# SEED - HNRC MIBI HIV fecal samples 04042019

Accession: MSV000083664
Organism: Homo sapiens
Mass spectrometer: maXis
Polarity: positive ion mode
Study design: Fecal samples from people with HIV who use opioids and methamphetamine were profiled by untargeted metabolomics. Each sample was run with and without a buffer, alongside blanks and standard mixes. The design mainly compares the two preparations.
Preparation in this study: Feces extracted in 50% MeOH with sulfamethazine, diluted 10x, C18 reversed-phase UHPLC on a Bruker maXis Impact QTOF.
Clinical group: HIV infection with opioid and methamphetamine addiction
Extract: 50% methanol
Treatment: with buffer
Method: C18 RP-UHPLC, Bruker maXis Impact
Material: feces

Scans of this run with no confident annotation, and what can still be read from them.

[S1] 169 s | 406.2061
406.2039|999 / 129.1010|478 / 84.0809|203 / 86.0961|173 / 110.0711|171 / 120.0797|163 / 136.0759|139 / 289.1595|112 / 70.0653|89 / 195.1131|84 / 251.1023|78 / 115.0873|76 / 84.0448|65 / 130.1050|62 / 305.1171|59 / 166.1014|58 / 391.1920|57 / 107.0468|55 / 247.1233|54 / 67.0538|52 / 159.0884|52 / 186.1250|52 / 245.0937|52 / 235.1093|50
By mass alone: 136.0759 C8H10NO+, 110.0711 C5H8N3+, 86.0961 C5H12N+, 84.0809 C5H10N+, 84.0448 C4H6NO+, 70.0653 C4H8N+, 67.0538 C5H7+. No confident formula. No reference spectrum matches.

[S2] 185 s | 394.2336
136.0749|999 <C8H10NO+> / 129.1019|323 <C6H13N2O+> / 120.0797|270 <C8H10N+> / 84.0811|190 <C5H10N+> / 86.0970|135 <C5H12N+> / 235.1439|115 <C13H19N2O2+> / 137.0774|103 / 110.0708|98 <C5H8N3+> / 84.0457|82 / 119.0472|73 / 72.0812|72 <C4H10N+> / 251.1066|67 <C17H15O2+> / 112.0852|66 / 127.0876|63 / 132.1027|63 / 115.0843|61 / 121.0839|61 / 211.1475|58 <C16H19+> / 130.0660|57 / 74.0621|56 / 171.1104|54 / 172.0719|54 <C6H10N3O3+> / 197.1022|54
Tentatively Tyr-Leu-Val, CC(C)CC(NC(=O)C(N)Cc1ccc(O)cc1)C(=O)NC(C(=O)O)C(C)C or a related isomer (C20H31N3O5, [M+H]+). Estimated probability 0.52.
Chance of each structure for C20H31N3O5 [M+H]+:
  Tyr-Val-Leu, CC(C)CC(NC(=O)C(NC(=O)C(N)Cc1ccc(O)cc1)C(C)C)C(=O)O, p=18%
  Tyr-Val-Ile, CCC(C)C(NC(=O)C(NC(=O)C(N)Cc1ccc(O)cc1)C(C)C)C(=O)O, p=11%
  Tyr-Leu-Val, CC(C)CC(NC(=O)C(N)Cc1ccc(O)cc1)C(=O)NC(C(=O)O)C(C)C, p=4%
  not listed, p=67%

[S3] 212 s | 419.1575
257.0887|999 <C12H14N2NaO3+> / 419.1582|789 <C22H24N2NaO5+ (precursor)> / 120.0813|251 <C8H10N+> / 258.0941|185 / 84.0801|162 <C5H10N+> / 373.1545|148 / 136.0778|125 / 129.1023|110 <C6H13N2O+> / 110.0698|104 / 212.0682|102 <C11H11NNaO2+> / 86.0960|100 <C5H12N+> / 169.1319|78 / 231.1480|66 <C14H19N2O+> / 190.0842|63 <C9H13NNaO2+> / 292.1632|57 / 166.0559|55 / 347.1735|54 / 200.1382|53
Tentatively Benazeprilat, O=C(O)CN1C(=O)C(NC(CCc2ccccc2)C(=O)O)CCc2ccccc21 or a related isomer (C22H24N2O5, [M+Na]+). Likely class: Carboxylic acids and derivatives. Estimated probability 0.64.
Chance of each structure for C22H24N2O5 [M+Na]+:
  Benazeprilat, O=C(O)CN1C(=O)C(NC(CCc2ccccc2)C(=O)O)CCc2ccccc21, p=64%
  not listed, p=36%

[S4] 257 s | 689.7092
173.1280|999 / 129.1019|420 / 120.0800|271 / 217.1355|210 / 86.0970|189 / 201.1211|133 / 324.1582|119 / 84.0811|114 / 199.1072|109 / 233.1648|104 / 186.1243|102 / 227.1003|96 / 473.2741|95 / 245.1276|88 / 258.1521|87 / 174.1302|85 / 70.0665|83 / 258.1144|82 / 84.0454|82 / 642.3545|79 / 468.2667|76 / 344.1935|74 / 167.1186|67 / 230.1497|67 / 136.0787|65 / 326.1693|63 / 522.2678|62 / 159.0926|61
By mass alone: 173.1280 C8H17N2O2+, 129.1019 C6H13N2O+, 120.0800 C8H10N+, 84.0811 C5H10N+. No confident formula. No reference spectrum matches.

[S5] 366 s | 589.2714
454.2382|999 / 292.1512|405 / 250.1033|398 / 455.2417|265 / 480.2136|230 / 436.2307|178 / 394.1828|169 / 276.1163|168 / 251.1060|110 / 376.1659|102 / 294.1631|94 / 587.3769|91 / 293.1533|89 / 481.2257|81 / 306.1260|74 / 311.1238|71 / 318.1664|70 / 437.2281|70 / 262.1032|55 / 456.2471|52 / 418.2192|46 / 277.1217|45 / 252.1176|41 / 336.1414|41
Likely formula C34H37FN2O6 ([M+H]+, ion C34H38FN2O6+).

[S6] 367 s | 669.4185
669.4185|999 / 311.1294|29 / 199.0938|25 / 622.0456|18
Ion formula C34H62NaO11+; adduct and structure open. This ion alone may not settle the call.
